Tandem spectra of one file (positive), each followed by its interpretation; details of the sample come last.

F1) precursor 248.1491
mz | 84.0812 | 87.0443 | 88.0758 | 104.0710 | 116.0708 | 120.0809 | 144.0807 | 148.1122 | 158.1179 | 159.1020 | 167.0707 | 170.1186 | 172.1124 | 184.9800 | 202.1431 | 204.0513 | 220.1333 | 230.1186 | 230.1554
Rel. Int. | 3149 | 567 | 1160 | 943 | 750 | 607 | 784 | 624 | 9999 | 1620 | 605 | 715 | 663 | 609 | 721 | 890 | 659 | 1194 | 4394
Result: Best ion formula, uncertain: C11H22NO5+. RT = 0.8 min.
Peak assignments: 202.1431 C10H20NO3+ (CH2O2 lost); 170.1186 C9H16NO2+ (C2H6O3 lost); 167.0707 C9H11O3+ (C2H11NO2 lost); 159.1020 C8H15O3+ (C3H7NO2 lost); 158.1179 C8H16NO2+ (C3H6O3 lost); 148.1122 C10H14N+ (CH8O5 lost); 144.0807 C10H10N+ (CH12O5 lost); 120.0809 C8H10N+ (C3H12O5 lost); 116.0708 C5H10NO2+ (C6H12O3 lost); 104.0710 C4H10NO2+ (C7H12O3 lost); 88.0758 C4H10NO+ (C7H12O4 lost); 87.0443 C4H7O2+ (C7H15NO3 lost); 84.0812 C5H10N+ (C6H12O5 lost)

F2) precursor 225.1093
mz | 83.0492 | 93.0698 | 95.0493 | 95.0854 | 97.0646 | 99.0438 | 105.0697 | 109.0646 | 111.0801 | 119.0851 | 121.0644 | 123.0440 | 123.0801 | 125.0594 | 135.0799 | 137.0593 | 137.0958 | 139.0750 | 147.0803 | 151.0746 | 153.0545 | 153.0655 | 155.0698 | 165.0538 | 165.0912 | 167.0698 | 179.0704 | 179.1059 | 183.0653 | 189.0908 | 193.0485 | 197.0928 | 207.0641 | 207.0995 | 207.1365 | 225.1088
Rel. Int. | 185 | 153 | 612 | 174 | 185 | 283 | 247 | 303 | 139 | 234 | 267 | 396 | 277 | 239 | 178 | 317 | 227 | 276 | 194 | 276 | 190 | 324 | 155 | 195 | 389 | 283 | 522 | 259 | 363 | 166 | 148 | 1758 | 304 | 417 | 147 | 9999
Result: Best ion formula, uncertain: C10H18NaO4+. This scan alone may not settle the call. RT = 0.7 min.
Peak assignments: 225.1088 C10H18NaO4+ precursor; 207.0995 C10H16NaO3+ (H2O lost); 165.0912 C10H13O2+ (H5NaO2 lost); 155.0698 C8H11O3+ (C2H7NaO lost); 151.0746 C9H11O2+ (CH7NaO2 lost); 147.0803 C10H11O+ (H7NaO3 lost); 139.0750 C8H11O2+ (C2H7NaO2 lost); 137.0958 C9H13O+ (CH5NaO3 lost); 137.0593 C8H9O2+ (C2H9NaO2 lost); 135.0799 C9H11O+ (CH7NaO3 lost); 125.0594 C7H9O2+ (C3H9NaO2 lost); 123.0801 C8H11O+ (C2H7NaO3 lost); 123.0440 C7H7O2+ (C3H11NaO2 lost); 121.0644 C8H9O+ (C2H9NaO3 lost); 119.0851 C9H11+ (CH7NaO4 lost); 111.0801 C7H11O+ (C3H7NaO3 lost); 109.0646 C7H9O+ (C3H9NaO3 lost); 105.0697 C8H9+ (C2H9NaO4 lost); 99.0438 C5H7O2+ (C5H11NaO2 lost); 97.0646 C6H9O+ (C4H9NaO3 lost); 95.0854 C7H11+ (C3H7NaO4 lost); 95.0493 C6H7O+ (C4H11NaO3 lost); 93.0698 C7H9+ (C3H9NaO4 lost); 83.0492 C5H7O+ (C5H11NaO3 lost)

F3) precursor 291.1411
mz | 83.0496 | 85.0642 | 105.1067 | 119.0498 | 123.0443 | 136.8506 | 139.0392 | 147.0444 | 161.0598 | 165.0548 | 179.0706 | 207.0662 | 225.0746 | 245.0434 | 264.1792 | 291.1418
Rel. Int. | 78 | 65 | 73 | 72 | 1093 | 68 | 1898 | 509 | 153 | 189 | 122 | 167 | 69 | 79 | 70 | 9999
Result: Small ions: 123.0443 C7H7O2+. Tentative formulas, best first: C11H24NaO7+ (score 0.10, explains 73%). RT = 0.9 min

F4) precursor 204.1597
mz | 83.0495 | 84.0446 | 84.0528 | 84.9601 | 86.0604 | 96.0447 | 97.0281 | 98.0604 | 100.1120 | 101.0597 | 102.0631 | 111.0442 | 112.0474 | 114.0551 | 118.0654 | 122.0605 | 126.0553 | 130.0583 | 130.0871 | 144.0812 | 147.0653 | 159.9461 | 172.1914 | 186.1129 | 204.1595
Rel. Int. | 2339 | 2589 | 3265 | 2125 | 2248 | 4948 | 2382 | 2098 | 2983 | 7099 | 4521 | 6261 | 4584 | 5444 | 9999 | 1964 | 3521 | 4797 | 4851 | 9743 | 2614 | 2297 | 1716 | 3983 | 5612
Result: Best ion formula, uncertain: C10H22NO3+. RT = 1.0 min

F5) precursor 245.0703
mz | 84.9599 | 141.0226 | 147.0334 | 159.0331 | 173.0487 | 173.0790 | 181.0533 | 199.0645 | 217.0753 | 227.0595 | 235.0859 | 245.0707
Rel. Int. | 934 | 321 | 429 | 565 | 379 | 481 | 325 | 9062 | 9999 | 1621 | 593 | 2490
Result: Likely metal adduct ion. RT = 1.0 min

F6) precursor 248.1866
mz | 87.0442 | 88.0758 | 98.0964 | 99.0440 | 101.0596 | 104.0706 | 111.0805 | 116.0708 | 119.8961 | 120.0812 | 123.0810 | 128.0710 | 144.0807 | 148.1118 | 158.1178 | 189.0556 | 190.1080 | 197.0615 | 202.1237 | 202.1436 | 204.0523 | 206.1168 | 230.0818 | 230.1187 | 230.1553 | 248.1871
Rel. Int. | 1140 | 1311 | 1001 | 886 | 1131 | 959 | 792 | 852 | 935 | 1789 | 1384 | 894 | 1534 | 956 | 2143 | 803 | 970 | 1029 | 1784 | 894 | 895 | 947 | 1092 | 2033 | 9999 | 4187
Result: Best ion formula, uncertain: C12H26NO4+. This scan alone may not settle the call. RT = 0.7 min

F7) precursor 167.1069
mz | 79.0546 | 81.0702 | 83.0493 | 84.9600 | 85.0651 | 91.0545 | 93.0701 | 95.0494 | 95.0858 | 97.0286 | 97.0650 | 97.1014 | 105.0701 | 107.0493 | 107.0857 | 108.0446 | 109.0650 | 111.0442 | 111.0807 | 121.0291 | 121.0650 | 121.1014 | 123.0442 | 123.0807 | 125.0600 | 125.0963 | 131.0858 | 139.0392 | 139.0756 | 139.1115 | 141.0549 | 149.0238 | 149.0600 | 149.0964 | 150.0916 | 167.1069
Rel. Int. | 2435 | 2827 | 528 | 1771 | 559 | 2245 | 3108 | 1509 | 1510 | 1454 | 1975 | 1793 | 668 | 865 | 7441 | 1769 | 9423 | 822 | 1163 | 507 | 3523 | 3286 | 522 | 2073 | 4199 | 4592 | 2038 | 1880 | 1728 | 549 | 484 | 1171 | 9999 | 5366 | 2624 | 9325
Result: The ion is C10H15O2+. RT = 1.1 min.
Peak assignments: 167.1069 C10H15O2+ precursor; 149.0964 C10H13O+ (H2O lost); 139.1115 C9H15O+ (CO lost); 139.0756 C8H11O2+ (C2H4 lost); 131.0858 C10H11+ (2 H2O lost); 125.0600 C7H9O2+ (C3H6 lost); 123.0807 C8H11O+ (C2H4O lost); 123.0442 C7H7O2+ (C3H8 lost); 121.1014 C9H13+ (CH2O2 lost); 121.0650 C8H9O+ (C2H6O lost); 111.0807 C7H11O+ (C3H4O lost); 111.0442 C6H7O2+ (C4H8 lost); 109.0650 C7H9O+ (C3H6O lost); 107.0857 C8H11+ (C2H4O2 lost); 107.0493 C7H7O+ (C3H8O lost); 105.0701 C8H9+ (C2H6O2 lost); 97.1014 C7H13+ (C3H2O2 lost); 97.0650 C6H9O+ (C4H6O lost); 97.0286 C5H5O2+ (C5H10 lost); 95.0858 C7H11+ (C3H4O2 lost); 95.0494 C6H7O+ (C4H8O lost); 93.0701 C7H9+ (C3H6O2 lost); 91.0545 C7H7+ (C3H8O2 lost); 85.0651 C5H9O+ (C5H6O lost); 83.0493 C5H7O+ (C5H8O lost); 81.0702 C6H9+ (C4H6O2 lost); 79.0546 C6H7+ (C4H8O2 lost)

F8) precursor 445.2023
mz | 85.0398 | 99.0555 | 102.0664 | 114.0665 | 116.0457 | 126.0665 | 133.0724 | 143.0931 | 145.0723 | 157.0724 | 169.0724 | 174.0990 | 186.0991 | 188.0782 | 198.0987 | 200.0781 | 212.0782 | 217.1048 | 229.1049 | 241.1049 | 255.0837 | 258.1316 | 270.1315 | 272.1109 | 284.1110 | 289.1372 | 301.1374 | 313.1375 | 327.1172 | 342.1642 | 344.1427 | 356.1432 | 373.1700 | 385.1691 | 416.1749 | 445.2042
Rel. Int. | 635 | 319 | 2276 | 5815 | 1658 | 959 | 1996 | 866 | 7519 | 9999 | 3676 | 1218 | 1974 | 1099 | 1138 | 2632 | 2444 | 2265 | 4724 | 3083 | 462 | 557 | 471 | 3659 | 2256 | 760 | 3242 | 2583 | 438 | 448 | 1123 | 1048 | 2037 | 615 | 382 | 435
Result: Small ions: 169.0724 C6H9N4O2+, 143.0931 C5H11N4O+, 126.0665 C5H8N3O+, 114.0665 C4H8N3O+, 102.0664 C3H8N3O+, 85.0398 C3H5N2O+. Tentative formulas, best first: C21H29N6O3S+ (score 0.33, explains 100%). RT = 0.6 min

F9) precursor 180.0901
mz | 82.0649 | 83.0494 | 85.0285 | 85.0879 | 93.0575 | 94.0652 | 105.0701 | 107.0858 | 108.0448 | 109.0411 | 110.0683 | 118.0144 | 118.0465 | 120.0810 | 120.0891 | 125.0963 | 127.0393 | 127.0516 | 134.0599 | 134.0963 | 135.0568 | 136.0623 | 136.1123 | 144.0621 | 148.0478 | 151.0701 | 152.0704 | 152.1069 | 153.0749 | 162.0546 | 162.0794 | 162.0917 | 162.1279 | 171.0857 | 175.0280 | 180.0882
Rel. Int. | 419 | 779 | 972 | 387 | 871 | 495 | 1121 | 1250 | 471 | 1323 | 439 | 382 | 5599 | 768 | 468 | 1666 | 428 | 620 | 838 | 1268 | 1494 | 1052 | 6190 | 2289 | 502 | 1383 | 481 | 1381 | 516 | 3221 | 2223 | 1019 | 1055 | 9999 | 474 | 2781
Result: Neutral losses: H2O to 162.0794. Small ions: 134.0963 C9H12N+, 120.0810 C8H10N+, 107.0858 C8H11+, 105.0701 C8H9+. RT = 0.9 min

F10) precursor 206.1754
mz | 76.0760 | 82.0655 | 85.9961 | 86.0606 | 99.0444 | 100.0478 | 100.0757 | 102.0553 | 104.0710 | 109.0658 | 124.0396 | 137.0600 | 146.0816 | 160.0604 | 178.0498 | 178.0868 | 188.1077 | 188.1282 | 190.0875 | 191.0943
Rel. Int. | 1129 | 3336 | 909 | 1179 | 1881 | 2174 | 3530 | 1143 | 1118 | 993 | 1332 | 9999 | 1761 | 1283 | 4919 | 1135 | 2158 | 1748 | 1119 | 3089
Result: Best ion formula, uncertain: C10H24NO3+. This scan alone may not settle the call. RT = 0.9 min

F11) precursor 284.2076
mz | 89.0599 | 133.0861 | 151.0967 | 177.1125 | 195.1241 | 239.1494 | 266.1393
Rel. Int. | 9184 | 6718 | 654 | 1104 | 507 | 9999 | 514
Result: [M+NH4]+ of C12H26O6; best candidate, uncertain: 3,6,9,12,15-Pentaoxaheptadecan-1-ol, CCOCCOCCOCCOCCOCCO. Class: Organooxygen compounds. RT = 0.7 min.
Peak assignments: 239.1494 C10H23O6+ (C2H7N lost); 151.0967 C6H15O4+ (C6H15NO2 lost); 133.0861 C6H13O3+ (C6H17NO3 lost); 89.0599 C4H9O2+ (C8H21NO4 lost)
Chance of each structure for C12H26O6 [M+NH4]+: 3,6,9,12,15-Pentaoxaheptadecan-1-ol, CCOCCOCCOCCOCCOCCO 54%; something else 46%

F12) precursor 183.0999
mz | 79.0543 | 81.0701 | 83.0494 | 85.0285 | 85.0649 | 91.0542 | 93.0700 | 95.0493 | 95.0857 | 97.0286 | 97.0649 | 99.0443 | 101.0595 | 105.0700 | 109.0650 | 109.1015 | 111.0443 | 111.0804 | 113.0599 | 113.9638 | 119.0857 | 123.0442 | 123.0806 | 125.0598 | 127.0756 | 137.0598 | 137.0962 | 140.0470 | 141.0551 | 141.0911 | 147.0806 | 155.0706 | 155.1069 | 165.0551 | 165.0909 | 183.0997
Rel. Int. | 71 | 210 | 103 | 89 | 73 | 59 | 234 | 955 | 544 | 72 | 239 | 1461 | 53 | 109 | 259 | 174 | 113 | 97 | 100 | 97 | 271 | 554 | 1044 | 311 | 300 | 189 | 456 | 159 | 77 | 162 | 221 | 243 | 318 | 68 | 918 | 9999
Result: Small ions: 155.1069 C9H15O2+, 141.0911 C8H13O2+, 137.0962 C9H13O+, 127.0756 C7H11O2+, 125.0598 C7H9O2+, 123.0806 C8H11O+, 123.0442 C7H7O2+, 119.0857 C9H11+, 113.0599 C6H9O2+, 111.0804 C7H11O+, 111.0443 C6H7O2+, 109.1015 C8H13+, 109.0650 C7H9O+, 105.0700 C8H9+, 99.0443 C5H7O2+, 97.0649 C6H9O+, 95.0857 C7H11+, 95.0493 C6H7O+, 93.0700 C7H9+, 85.0285 C4H5O2+, 83.0494 C5H7O+, 81.0701 C6H9+. RT = 1.0 min

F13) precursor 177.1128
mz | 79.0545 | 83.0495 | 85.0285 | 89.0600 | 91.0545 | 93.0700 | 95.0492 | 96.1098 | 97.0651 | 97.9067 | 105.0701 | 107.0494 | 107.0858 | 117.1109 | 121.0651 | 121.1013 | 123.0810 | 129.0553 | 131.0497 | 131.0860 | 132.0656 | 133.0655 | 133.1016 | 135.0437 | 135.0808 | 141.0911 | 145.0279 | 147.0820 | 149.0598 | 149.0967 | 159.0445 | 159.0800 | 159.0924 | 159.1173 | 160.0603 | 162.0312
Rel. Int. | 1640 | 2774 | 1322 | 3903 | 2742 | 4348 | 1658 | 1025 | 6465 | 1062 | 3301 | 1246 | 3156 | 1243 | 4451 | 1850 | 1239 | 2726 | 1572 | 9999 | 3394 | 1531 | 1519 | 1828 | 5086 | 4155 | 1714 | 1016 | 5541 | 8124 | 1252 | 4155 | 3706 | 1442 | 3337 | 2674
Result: Likely formula C8H16O4 ([M+H]+, ion C8H17O4+). RT = 0.7 min

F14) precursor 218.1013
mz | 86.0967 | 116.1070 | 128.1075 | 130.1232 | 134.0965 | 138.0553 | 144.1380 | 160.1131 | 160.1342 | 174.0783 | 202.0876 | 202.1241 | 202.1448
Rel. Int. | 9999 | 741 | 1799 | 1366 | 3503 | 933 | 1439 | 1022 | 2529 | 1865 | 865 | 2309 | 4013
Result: Small ions: 134.0965 C9H12N+, 130.1232 C7H16NO+, 128.1075 C7H14NO+, 116.1070 C6H14NO+, 86.0967 C5H12N+. RT = 0.7 min

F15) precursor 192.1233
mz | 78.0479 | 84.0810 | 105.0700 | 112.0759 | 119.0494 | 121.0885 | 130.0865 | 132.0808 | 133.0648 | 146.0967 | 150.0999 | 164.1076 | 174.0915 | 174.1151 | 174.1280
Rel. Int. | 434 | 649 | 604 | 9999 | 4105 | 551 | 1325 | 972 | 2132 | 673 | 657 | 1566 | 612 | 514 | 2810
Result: Best ion formula, uncertain: C8H18NO4+. RT = 0.8 min.
Peak assignments: 130.0865 C6H12NO2+ (C2H6O2 lost); 112.0759 C6H10NO+ (C2H8O3 lost); 84.0810 C5H10N+ (C3H8O4 lost)
Chance of each structure for C8H17NO4 [M+H]+: 4-[2-(2-hydroxyethoxy)ethylamino]butanoic acid, O=C(O)CCCNCCOCCO 44%; CC(C)C(NC(C)C(O)O)C(=O)O 9%; something else 47%

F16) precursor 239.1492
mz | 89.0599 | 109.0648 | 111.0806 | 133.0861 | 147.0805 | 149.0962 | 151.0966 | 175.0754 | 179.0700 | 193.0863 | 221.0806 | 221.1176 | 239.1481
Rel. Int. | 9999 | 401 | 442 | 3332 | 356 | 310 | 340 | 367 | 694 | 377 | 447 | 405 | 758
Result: [M+H]+ of C10H22O6, probably pentaethylene glycol, OCCOCCOCCOCCOCCO. RT = 1.1 min.
Peak assignments: 239.1481 C10H23O6+ precursor; 133.0861 C6H13O3+ (*CCOCCOCCO); 111.0806 C7H11O+ (C3H12O5 lost); 109.0648 C7H9O+ (C3H14O5 lost); 89.0599 C4H9O2+ (*CCOCCO)
Chance of each structure for C10H22O6 [M+H]+: pentaethylene glycol, OCCOCCOCCOCCOCCO 84%; something else 16%

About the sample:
Species named by the depositors: Homo sapiens
Mass spectrometer: Q Exactive
Preparation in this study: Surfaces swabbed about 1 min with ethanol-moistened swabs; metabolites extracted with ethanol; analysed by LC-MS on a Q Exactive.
Material: surface swab
Setting: house
Extract: ethanol
Title: Homechem LCMS data
Tags: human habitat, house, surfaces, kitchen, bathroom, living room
